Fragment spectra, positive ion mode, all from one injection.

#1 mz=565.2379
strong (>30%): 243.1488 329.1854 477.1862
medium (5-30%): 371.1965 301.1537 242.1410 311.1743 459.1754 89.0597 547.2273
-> Peaks explained: 477.1862 C23H29N2O9+, 371.1965 C21H27N2O4+, 329.1854 C19H25N2O3+, 243.1488 C15H19N2O+. Best ion formula, uncertain: C27H37N2O11+. Estimated probability 0.54. RT = 3.9 min

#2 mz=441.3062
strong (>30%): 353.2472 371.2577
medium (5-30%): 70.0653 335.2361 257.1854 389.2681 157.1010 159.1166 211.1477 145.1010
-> Best ion formula, uncertain: C22H41N4O5+. Another ion of the same compound would help confirm this. Estimated probability 0.67. RT = 3.9 min

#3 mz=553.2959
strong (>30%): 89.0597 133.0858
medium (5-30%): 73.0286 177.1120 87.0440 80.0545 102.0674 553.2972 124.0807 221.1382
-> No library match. Formula: undetermined. Small ions: 133.0858 C6H13O3+, 89.0597 C4H9O2+, 87.0440 C4H7O2+, 73.0286 C3H5O2+. Often a marker: 133.0858 (polyethylene glycol unit), 89.0597 (polyethylene glycol unit); isomers are possible. RT = 4.0 min

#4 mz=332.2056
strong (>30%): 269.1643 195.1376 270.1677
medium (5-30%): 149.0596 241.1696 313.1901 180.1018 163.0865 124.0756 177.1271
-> Best ion formula, uncertain: C16H30NO6+. Another ion of the same compound would help confirm this. RT = 4.0 min

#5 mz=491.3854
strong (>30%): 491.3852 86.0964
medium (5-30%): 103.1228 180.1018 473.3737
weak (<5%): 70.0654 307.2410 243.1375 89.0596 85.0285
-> Best ion formula, uncertain: C29H51N2O4+. A better scan would help confirm this. Estimated probability 0.71. RT = 4.0 min

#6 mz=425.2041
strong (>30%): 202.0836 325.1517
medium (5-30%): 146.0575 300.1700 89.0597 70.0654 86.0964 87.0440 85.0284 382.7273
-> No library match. Formula: undetermined. Small ions: 89.0597 C4H9O2+, 87.0440 C4H7O2+, 86.0964 C5H12N+, 85.0284 C4H5O2+, 70.0654 C4H8N+. RT = 4.1 min

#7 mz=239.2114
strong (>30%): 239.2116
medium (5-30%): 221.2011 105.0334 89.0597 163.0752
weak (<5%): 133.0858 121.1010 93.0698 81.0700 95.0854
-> Fragment formulas: 221.2011 C14H25N2+, 121.1010 C9H13+, 105.0334 C7H5O+, 93.0698 C7H9+. Likely formula C14H26N2O ([M+H]+, ion C14H27N2O+). Estimated probability 0.78. RT = 4.1 min

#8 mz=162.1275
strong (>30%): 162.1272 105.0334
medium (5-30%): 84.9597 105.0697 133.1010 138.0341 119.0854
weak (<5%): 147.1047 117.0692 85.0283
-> Assigned ions: 133.1010 C10H13+, 119.0854 C9H11+, 117.0692 C9H9+, 105.0697 C8H9+. Best ion formula, uncertain: C11H16N+. RT = 4.1 min

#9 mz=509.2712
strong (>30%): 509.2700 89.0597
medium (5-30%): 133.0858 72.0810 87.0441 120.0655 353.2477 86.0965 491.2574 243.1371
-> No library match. Formula: undetermined. Small ions: 133.0858 C6H13O3+, 120.0655 C4H10NO3+, 89.0597 C4H9O2+, 87.0441 C4H7O2+, 86.0965 C5H12N+, 72.0810 C4H10N+. Often a marker: 133.0858 (polyethylene glycol unit), 89.0597 (polyethylene glycol unit), 86.0965 (leucine or isoleucine immonium); isomers are possible. RT = 4.1 min

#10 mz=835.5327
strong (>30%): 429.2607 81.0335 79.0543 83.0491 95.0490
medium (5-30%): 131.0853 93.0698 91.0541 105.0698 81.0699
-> Fragments: 429.2607 C24H38NaO5+, 81.0335 C5H5O+, 79.0543 C6H7+. Best ion formula, uncertain: C48H76NaO10+. Estimated probability 0.63. RT = 4.1 min

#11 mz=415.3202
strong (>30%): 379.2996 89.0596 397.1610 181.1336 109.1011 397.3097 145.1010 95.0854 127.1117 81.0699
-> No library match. Formula: undetermined. Losses from the precursor: H2O to 397.3097, 2 H2O to 379.2996. Small ions: 145.1010 C11H13+, 127.1117 C8H15O+, 109.1011 C8H13+, 95.0854 C7H11+, 89.0596 C4H9O2+, 81.0699 C6H9+. Often a marker: 89.0596 (polyethylene glycol unit); isomers are possible. RT = 4.5 min

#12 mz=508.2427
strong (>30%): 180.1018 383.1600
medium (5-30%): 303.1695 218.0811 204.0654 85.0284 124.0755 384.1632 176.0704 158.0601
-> Best ion formula, uncertain: C28H34N3O6+. Estimated probability 0.63. RT = 4.5 min

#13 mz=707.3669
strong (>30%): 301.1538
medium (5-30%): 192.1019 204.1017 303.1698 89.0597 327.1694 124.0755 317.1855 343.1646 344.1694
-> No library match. Formula: undetermined. Small ions: 124.0755 C7H10NO+, 89.0597 C4H9O2+. RT = 4.5 min

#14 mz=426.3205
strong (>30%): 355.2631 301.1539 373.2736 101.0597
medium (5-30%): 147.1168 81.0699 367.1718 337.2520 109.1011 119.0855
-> Peaks explained: 373.2736 C24H37O3+, 355.2631 C24H35O2+, 147.1168 C11H15+, 101.0597 C5H9O2+. Likely formula C24H40O5 ([M+NH4]+, ion C24H44NO5+). Estimated probability 0.95. RT = 4.6 min.
Candidates for C24H40O5 [M+NH4]+, with the chance of each: Muricholic acid, CC(CCC(=O)O)C1CCC2C3C(O)C(O)C4CC(O)CCC4(C)C3CCC12C, p=0.08 | CC(CCC(=O)O)C1CCC2C3C(O)CC4CC(O)CCC4(C)C3C(O)CC12C, p=0.07 | CC(CCC(=O)O)C1C(O)CC2C3C(O)CC4CCCCC4(C)C3CC(O)C21C, p=0.05 | 6a,12a-Dihydroxylithocholic acid, CC(CCC(=O)O)C1CCC2C3CC(O)C4CC(O)CCC4(C)C3CC(O)C12C, p=0.04 | avicholic acid, CC(CCC(=O)O)C1C(O)CC2C3C(O)CC4CC(O)CCC4(C)C3CCC21C, p=0.04 | not listed, p=0.72

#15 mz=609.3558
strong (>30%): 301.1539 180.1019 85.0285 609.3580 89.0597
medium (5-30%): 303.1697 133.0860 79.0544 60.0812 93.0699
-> Best ion formula, uncertain: C32H53N2O7S+. Another ion of the same compound would help confirm this. Estimated probability 0.87. RT = 4.7 min

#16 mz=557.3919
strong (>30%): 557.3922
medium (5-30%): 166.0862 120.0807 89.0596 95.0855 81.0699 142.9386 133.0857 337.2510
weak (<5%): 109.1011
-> Best ion formula, uncertain: C31H54N2NaO5+. Another ion of the same compound would help confirm this. Estimated probability 0.68. RT = 4.7 min

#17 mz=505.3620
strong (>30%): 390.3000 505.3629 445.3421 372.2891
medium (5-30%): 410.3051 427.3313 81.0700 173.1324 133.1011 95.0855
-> Fragment formulas: 445.3421 C27H45N2O3+, 410.3051 C27H40NO2+, 390.3000 C24H40NO3+, 372.2891 C24H38NO2+. Best ion formula, uncertain: C29H49N2O5+. Estimated probability 0.60. RT = 4.7 min

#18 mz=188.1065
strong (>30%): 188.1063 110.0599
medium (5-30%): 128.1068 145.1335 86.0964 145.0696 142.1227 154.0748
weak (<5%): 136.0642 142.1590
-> Likely formula C12H13NO ([M+H]+, ion C12H14NO+). RT = 4.8 min

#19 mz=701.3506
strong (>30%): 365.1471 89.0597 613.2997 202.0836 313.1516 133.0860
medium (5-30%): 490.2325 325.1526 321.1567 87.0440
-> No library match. Formula: undetermined. Small ions: 133.0860 C6H13O3+, 89.0597 C4H9O2+, 87.0440 C4H7O2+. Often a marker: 133.0860 (polyethylene glycol unit), 89.0597 (polyethylene glycol unit); isomers are possible. RT = 4.8 min

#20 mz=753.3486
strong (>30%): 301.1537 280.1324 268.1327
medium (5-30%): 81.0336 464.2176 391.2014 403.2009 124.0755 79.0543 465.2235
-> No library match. Formula: undetermined. Small ions: 124.0755 C7H10NO+, 81.0336 C5H5O+, 79.0543 C6H7+. RT = 4.8 min

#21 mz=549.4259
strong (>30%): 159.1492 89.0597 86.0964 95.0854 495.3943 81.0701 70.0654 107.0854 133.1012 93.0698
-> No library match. Formula: undetermined. Losses from the precursor: 3 H2O to 495.3943. Small ions: 159.1492 C8H19N2O+, 133.1012 C10H13+, 107.0854 C8H11+, 95.0854 C7H11+, 89.0597 C4H9O2+, 86.0964 C5H12N+, 81.0701 C6H9+, 70.0654 C4H8N+. Often a marker: 89.0597 (polyethylene glycol unit), 86.0964 (leucine or isoleucine immonium), 70.0654 (proline immonium); isomers are possible. RT = 4.9 min

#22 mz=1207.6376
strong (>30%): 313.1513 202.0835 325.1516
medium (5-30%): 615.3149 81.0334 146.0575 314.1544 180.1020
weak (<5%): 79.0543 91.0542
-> Main product ions: 180.1020 C10H14NO2+, 146.0575 C7H9NNaO+, 81.0334 C5H5O+. Best ion formula, uncertain: C66H88N8NaO12+. Estimated probability 0.58. RT = 5.1 min.
Candidates for C33H44N4O6 [2M+Na]+, with the chance of each: Urobilinogen, CCC1=C(C)C(Cc2[nH]c(Cc3[nH]c(CC4NC(=O)C(C)=C4CC)c(C)c3CCC(=O)O)c(CCC(=O)O)c2C)NC1=O, p=0.30 | not listed, p=0.70

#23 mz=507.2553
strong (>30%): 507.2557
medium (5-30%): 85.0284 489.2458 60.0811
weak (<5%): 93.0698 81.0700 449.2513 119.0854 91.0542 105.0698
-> Main product ions: 489.2458 C25H38NaO8+, 93.0698 C7H9+, 85.0284 C4H5O2+. Best ion formula, uncertain: C25H40NaO9+. Estimated probability 0.59. RT = 5.1 min

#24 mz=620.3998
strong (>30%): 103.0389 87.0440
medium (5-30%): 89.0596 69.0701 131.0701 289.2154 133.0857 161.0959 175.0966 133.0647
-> Fragment formulas: 103.0389 C4H7O3+, 89.0596 C4H9O2+, 87.0440 C4H7O2+, 69.0701 C5H9+. Likely formula C31H54O11 ([M+NH4]+, ion C31H58NO11+). Estimated probability 0.70. RT = 5.2 min.
Candidates for C31H54O11 [M+NH4]+, with the chance of each: O=C(O)COCCOCCOCCOCCOCCOCCOCCOc1ccc(CCCCCCCCCO)cc1 (in silico), p=0.15 | not listed, p=0.85

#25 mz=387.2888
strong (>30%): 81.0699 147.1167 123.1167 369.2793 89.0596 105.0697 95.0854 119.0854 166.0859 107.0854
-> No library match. Formula: undetermined. Losses from the precursor: H2O to 369.2793. Small ions: 147.1167 C11H15+, 123.1167 C9H15+, 119.0854 C9H11+, 107.0854 C8H11+, 105.0697 C8H9+, 95.0854 C7H11+, 89.0596 C4H9O2+, 81.0699 C6H9+. Often a marker: 89.0596 (polyethylene glycol unit); isomers are possible. RT = 5.3 min

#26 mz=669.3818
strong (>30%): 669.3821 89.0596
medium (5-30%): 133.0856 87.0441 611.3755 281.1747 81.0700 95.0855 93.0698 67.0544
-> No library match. Formula: undetermined. Small ions: 133.0856 C6H13O3+, 95.0855 C7H11+, 93.0698 C7H9+, 89.0596 C4H9O2+, 87.0441 C4H7O2+, 81.0700 C6H9+, 67.0544 C5H7+. Often a marker: 133.0856 (polyethylene glycol unit), 89.0596 (polyethylene glycol unit); isomers are possible. RT = 5.3 min

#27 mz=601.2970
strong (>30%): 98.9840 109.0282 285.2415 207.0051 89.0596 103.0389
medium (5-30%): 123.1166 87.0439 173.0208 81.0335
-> Peaks explained: 285.2415 C17H33O3+, 207.0051 C6H8O6P+, 109.0282 C6H5O2+, 103.0389 C4H7O3+, 98.9840 H4O4P+, 89.0596 C4H9O2+. A weak lead: PI 17:0, C26H49O13P, [M+H]+. Estimated probability 0.51. RT = 5.3 min

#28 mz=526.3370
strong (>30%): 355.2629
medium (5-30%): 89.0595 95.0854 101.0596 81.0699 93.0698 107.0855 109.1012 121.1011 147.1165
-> Assigned ions: 101.0596 C5H9O2+, 95.0854 C7H11+. Likely formula C28H44O8 ([M+NH4]+, ion C28H48NO8+). Estimated probability 0.76. RT = 5.3 min.
Candidates for C28H44O8 [M+NH4]+, with the chance of each: CA Succinoyl AP1 5, CC(CCC(=O)O)C1CCC2C3C(O)CC4CC(OC(=O)CCC(=O)O)CCC4(C)C3CC(O)C12C, p=0.29 | not listed, p=0.71

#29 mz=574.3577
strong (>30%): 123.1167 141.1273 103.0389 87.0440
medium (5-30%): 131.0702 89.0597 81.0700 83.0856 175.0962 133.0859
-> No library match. Ranked ion formulas (unconfirmed): C29H52NO10+ (97% of fragment height). Under C29H52NO10+: main product ions: 141.1273 C9H17O+, 123.1167 C9H15+, 103.0389 C4H7O3+. RT = 5.3 min

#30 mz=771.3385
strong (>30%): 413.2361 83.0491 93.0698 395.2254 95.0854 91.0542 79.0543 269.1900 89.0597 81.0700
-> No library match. Formula: undetermined. Small ions: 95.0854 C7H11+, 93.0698 C7H9+, 91.0542 C7H7+, 89.0597 C4H9O2+, 83.0491 C5H7O+, 81.0700 C6H9+, 79.0543 C6H7+. Often a marker: 91.0542 (benzyl or tropylium), 89.0597 (polyethylene glycol unit); isomers are possible. RT = 5.4 min

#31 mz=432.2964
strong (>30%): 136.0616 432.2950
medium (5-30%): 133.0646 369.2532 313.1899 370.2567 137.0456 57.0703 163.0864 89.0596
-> Peaks explained: 313.1899 C19H25N2O2+, 163.0864 C9H11N2O+, 137.0456 C5H5N4O+, 136.0616 C5H6N5+, 133.0646 C9H9O+, 57.0703 C4H9+. Best ion formula, uncertain: C23H38N5O3+. Estimated probability 0.82. RT = 5.4 min

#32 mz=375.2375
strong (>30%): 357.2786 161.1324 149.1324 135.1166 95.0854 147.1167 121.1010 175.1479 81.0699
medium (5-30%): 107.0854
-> Likely formula C19H34O7 ([M+H]+, ion C19H35O7+). Another ion of the same compound would help confirm this. Estimated probability 0.78. RT = 5.4 min

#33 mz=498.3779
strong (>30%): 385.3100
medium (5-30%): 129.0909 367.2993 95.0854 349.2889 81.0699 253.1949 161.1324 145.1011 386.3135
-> Peaks explained: 385.3100 C26H41O2+, 367.2993 C26H39O+, 349.2889 C26H37+, 129.0909 C7H13O2+, 95.0854 C7H11+, 81.0699 C6H9+. Best ion formula, uncertain: C28H52NO6+. Estimated probability 0.82. RT = 5.4 min

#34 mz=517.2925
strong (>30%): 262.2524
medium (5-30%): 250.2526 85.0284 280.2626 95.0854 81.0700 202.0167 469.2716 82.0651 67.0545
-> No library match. Ranked ion formulas (unconfirmed): C25H45N2O7S+ (96% of fragment height). Small ions: 95.0854 C7H11+, 85.0284 C4H5O2+, 82.0651 C5H8N+, 81.0700 C6H9+, 67.0545 C5H7+. RT = 5.4 min

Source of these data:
Sample origin: Homo sapiens
Mass spectrometer: Q Exactive
Study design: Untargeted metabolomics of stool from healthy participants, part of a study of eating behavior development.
Extract: ethanol-water (9:1)
Clinical group: healthy
Method: C18 RP-UHPLC, Q Exactive, positive mode
Material: stool
Dataset: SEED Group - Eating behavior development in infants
Tags: Metabolomics
Repository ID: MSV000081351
